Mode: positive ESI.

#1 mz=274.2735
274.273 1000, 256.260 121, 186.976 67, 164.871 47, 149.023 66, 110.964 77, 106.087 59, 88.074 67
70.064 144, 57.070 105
Ion C16H36NO2+, likely [M+H]+ of C16H35NO2; structure open. Elutes at 4244 s.

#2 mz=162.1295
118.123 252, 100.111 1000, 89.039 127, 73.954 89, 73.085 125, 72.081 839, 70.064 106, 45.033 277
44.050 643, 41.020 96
Fragments with one fitting formula: 100.111 C6H14N+, 89.039 C7H5+, 72.081 C4H10N+, 44.050 C2H6N+. Elutes at 4247 s.

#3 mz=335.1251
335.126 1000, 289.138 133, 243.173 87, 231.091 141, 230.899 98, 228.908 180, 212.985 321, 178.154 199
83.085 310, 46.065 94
Fragments with one fitting formula: 83.085 C6H11+, 46.065 C2H8N+. Elutes at 4236 s.

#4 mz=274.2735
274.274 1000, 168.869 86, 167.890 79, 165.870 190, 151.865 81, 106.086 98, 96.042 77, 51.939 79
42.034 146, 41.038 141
Tentative composition C16H36NO2+. Elutes at 4281 s.

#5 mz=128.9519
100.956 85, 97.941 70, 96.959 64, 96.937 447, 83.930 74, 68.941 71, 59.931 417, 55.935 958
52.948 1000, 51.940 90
Likely inorganic or metal-containing ion. Elutes at 4219 s.

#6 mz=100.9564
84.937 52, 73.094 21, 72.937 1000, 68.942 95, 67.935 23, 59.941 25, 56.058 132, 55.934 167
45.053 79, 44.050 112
Likely inorganic or metal-containing ion. Elutes at 4254 s.

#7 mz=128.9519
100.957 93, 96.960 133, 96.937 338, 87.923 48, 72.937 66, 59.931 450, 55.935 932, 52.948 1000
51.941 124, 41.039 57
Likely inorganic or metal-containing ion. Elutes at 4256 s.

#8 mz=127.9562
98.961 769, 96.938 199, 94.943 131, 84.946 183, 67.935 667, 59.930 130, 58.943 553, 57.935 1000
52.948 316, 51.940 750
Likely inorganic or metal-containing ion. Elutes at 4260 s.

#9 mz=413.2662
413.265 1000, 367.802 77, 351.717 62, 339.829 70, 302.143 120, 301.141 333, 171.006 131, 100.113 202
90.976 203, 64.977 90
Tentatively Diisooctyl phthalate, CC(C)CCCCCOC(=O)c1ccccc1C(=O)OCCCCCC(C)C or a related isomer (C24H38O4, [M+Na]+). Elutes at 4273 s.

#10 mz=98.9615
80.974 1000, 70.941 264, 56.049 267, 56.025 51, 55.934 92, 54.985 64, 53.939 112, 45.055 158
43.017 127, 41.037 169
Likely inorganic or metal-containing ion. Elutes at 4234 s.

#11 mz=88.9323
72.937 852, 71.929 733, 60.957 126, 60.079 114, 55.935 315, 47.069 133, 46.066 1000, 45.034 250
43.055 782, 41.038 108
Probably not a sample metabolite as such: iron adduct ion, FeHO2+. Elutes at 4239 s.

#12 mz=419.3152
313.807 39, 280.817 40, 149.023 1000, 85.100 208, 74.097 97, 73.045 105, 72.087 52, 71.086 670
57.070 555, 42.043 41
Formula candidates: C26H43O4+ (score 0.75, explains 54%). Top candidate: [M+H]+ of C26H42O4. Under C26H43O4+: assigned ions: 149.023 C8H5O3+, 85.100 C6H13+, 71.086 C5H11+, 57.070 C4H9+. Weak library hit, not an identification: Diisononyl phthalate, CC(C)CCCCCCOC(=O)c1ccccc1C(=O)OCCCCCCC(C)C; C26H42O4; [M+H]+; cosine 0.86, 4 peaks. Elutes at 4250 s.

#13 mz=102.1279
102.128 851 C6H16N+ precursor, 83.929 43, 74.097 727 C4H12N+ loss of C2H4, 72.081 272 C4H10N+ loss of C2H6, 58.066 1000 C3H8N+ loss of C3H8, 57.070 161 C4H9+ loss of C2H7N, 46.066 671 C2H8N+ loss of C4H8, 46.030 103
44.050 151 C2H6N+ loss of C4H10, 41.039 167 C3H5+ loss of C3H11N
Tentatively Triethylamine, CCN(CC)CC or a related isomer (C6H15N, [M+H]+). Elutes at 4258 s.
Candidates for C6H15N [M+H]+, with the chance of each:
Triethylamine, CCN(CC)CC, p=47%
none of these, p=53%

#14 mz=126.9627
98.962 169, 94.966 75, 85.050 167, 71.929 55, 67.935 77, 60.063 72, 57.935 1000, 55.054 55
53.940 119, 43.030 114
Likely inorganic or metal-containing ion. Elutes at 4233 s.

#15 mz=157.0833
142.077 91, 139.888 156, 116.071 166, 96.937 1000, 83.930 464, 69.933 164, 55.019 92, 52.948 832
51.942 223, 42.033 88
Likely inorganic or metal-containing ion. Elutes at 4231 s.

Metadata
Sample origin: Homo sapiens
Acquired on: 6545 Q-TOF LC/MS
Project: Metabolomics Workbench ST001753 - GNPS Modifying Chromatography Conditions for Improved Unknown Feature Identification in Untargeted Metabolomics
